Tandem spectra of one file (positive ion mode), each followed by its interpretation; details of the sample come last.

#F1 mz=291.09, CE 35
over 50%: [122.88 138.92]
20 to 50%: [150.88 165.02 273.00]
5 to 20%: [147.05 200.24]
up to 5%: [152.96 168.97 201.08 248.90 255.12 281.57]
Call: Ion formula probably C15H15O6+. The call may need more than this one scan. It comes off at 2377 s.

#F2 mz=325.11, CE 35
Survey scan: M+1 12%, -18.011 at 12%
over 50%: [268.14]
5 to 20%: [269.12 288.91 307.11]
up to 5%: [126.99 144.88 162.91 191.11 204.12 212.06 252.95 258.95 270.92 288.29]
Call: Ion formula probably C12H21O10+. The call may need more than this one scan. It comes off at 2356 s.

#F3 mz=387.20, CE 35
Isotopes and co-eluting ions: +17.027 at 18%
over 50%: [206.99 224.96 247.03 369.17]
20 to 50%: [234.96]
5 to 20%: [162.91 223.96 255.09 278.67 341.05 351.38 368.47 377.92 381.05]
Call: Ion formula probably C19H31O8+. The call may need more than this one scan. It comes off at 2344 s.

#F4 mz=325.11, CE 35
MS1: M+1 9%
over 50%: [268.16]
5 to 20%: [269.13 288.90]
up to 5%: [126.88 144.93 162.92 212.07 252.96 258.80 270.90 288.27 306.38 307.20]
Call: Ion formula probably C12H21O10+. The call may need more than this one scan. It comes off at 2384 s.

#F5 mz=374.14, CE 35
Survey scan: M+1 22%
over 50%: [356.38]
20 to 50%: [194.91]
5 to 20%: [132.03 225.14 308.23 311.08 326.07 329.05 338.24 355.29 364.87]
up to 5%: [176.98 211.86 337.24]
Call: Ion formula probably C16H24NO9+. The call may need more than this one scan. It comes off at 2340 s.

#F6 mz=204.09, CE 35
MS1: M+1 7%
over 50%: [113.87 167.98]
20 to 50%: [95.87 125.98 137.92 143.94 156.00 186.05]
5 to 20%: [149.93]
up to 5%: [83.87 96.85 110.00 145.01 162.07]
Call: Ion formula probably C8H14NO5+. The call may need more than this one scan. It comes off at 2356 s.

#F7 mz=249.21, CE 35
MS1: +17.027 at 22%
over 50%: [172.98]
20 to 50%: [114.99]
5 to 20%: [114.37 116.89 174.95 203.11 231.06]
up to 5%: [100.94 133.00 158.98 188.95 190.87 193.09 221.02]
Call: Ion formula probably C13H29O4+. The call may need more than this one scan. It comes off at 2357 s.

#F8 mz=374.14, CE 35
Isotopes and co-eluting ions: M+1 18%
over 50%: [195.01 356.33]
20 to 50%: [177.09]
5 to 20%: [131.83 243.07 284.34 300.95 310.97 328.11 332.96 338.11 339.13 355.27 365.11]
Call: Ion formula probably C16H24NO9+. The call may need more than this one scan. It comes off at 2336 s.

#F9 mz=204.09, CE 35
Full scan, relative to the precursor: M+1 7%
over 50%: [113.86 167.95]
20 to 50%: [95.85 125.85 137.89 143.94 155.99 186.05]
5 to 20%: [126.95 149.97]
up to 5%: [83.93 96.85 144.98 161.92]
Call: Ion formula probably C8H14NO5+. The call may need more than this one scan. It comes off at 2326 s.

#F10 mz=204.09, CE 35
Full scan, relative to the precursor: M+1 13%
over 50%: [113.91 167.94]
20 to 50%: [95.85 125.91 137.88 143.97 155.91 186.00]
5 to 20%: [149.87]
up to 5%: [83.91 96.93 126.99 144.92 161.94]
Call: Ion formula probably C8H14NO5+. The call may need more than this one scan. It comes off at 2332 s.

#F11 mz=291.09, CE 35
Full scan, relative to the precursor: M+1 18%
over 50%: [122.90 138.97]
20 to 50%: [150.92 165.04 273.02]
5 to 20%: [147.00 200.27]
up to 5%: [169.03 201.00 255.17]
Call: Ion formula probably C15H15O6+. The call may need more than this one scan. It comes off at 2381 s.

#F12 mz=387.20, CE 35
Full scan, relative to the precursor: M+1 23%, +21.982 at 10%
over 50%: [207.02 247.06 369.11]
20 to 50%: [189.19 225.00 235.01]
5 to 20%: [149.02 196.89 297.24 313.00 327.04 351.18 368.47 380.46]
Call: Ion formula probably C19H31O8+. The call may need more than this one scan. It comes off at 2346 s.

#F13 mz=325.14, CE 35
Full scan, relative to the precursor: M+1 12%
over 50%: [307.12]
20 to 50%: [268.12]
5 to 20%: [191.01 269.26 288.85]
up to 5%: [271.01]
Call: Ion formula probably C15H21N2O6+. The call may need more than this one scan. It comes off at 2343 s.

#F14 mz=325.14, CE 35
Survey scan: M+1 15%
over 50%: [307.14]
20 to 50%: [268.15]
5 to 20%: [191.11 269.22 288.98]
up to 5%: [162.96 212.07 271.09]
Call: Ion formula probably C15H21N2O6+. The call may need more than this one scan. It comes off at 2336 s.

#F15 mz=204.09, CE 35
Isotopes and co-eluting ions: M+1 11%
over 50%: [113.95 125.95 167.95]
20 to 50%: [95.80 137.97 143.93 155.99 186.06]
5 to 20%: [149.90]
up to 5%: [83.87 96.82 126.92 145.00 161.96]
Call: Ion formula probably C8H14NO5+. The call may need more than this one scan. It comes off at 2353 s.

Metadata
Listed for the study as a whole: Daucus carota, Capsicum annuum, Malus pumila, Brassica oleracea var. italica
Acquired on: LTQ-FT (Thermo Fisher Scientific)
Sample metadata: organism: Vitis sp.; tissue: flesh of fruit; isolate: KDRI2022_SE62_KP007
Dataset: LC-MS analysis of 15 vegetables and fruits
